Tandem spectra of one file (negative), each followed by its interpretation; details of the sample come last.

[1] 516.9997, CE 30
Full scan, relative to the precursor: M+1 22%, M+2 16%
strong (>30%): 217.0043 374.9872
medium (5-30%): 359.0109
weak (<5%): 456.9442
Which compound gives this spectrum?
Reads as metal adduct ion. Retention 3.3 min.

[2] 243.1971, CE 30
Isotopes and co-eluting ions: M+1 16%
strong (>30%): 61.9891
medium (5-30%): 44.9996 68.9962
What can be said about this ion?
The ion is C14H27O3-. A better scan would help confirm this. Much of the strong signal is not assigned to this ion. Retention 3.3 min.

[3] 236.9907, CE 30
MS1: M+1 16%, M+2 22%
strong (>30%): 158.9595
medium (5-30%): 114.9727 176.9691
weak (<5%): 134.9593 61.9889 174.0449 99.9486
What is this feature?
Reads as inorganic or metal-containing ion. Retention 3.3 min.

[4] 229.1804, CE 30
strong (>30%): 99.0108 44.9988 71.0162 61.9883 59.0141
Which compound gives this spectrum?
Ion formula probably C13H25O3-. Much of the strong signal is not assigned to this ion. The spectrum may be mixed. Retention 3.3 min.

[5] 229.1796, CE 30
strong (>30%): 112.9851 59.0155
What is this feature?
Ion formula probably C13H25O3-. A better scan would help confirm this. Much of the strong signal is not assigned to this ion. The spectrum may be mixed. Retention 3.4 min.

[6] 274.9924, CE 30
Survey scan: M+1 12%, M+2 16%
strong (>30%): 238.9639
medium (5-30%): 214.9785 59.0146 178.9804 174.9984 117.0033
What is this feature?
Reads as inorganic or metal-containing ion. A better scan would help confirm this. Retention 3.4 min.

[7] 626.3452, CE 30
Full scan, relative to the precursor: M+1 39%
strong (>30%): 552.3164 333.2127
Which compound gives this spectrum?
Ion formula probably C29H53O14-. What was isolated is the M+1 isotope of that ion. Retention 3.4 min.

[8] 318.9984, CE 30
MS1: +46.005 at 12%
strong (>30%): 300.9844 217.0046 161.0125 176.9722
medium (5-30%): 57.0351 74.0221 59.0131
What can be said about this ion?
Fragments with one fitting formula: 59.0131 C2H3O2-, 57.0351 C3H5O-. Retention 3.4 min.

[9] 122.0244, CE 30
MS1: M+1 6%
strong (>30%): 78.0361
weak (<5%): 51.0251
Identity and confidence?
The ion is C6H4NO2-. A better scan would help confirm this. Retention 3.4 min.

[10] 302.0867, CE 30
strong (>30%): 122.0253 [C6H4NO2- (C6H12O6 lost)] 78.0346 [C5H4N-]
medium (5-30%): 59.0149 159.0152 [C2H7O8- (C10H9N lost)]
Identity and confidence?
Ion formula probably C12H16NO8-. Retention 3.4 min.
Structure candidates for C12H17NO8 [M-H]-, most likely first: 0.43 O=C(OC(O)C(O)C(O)C(O)C(O)CO)c1cccnc1; 0.57 something else

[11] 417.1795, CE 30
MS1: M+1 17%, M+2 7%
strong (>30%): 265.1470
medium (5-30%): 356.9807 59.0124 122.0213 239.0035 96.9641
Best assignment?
Candidate ion formulas, none certain: C17H29N4O6S- (score 0.09, explains 66%). Retention 3.4 min.

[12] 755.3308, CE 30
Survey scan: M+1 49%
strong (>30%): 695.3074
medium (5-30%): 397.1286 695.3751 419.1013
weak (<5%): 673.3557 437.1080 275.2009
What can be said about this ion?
Candidate ion formulas, none certain: C37H57O12P2- (score 0.34, explains 89%). Retention 3.4 min.

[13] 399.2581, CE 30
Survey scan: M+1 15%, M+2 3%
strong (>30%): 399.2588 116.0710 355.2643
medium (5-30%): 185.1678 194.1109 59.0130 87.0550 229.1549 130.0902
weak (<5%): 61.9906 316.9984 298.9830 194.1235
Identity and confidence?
Fragments with one fitting formula: 116.0710 C5H10NO2-, 59.0130 C2H3O2-. Retention 3.4 min.

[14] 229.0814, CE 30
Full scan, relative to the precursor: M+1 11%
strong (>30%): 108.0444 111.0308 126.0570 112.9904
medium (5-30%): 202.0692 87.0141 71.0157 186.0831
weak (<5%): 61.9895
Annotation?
Ion formula probably C9H13N2O5-. A better scan would help confirm this. Retention 3.4 min.

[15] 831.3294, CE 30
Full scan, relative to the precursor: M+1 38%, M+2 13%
strong (>30%): 711.2866 [C34H47O16- (C4H8O4 lost)]
medium (5-30%): 771.3109 [C36H51O18- (C2H4O2 lost)] 673.3266 453.0973 [C27H17O7-] 513.1174 397.1279 [C22H21O7-]
weak (<5%): 397.1364
Best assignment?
Ion formula probably C38H55O20-. A better scan would help confirm this. Retention 3.5 min.

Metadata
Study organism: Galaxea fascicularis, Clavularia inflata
Instrument: ABI Sciex 6600 TripleTOF
This injection: method: HILIC, negative mode; material: whole coral holobiont; treatment: heat stress (33 °C); time: 72 h; chromatography: HILIC; ACQUITY UPLC BEH Amide (100 x 2.1mm,1.7um)
Study: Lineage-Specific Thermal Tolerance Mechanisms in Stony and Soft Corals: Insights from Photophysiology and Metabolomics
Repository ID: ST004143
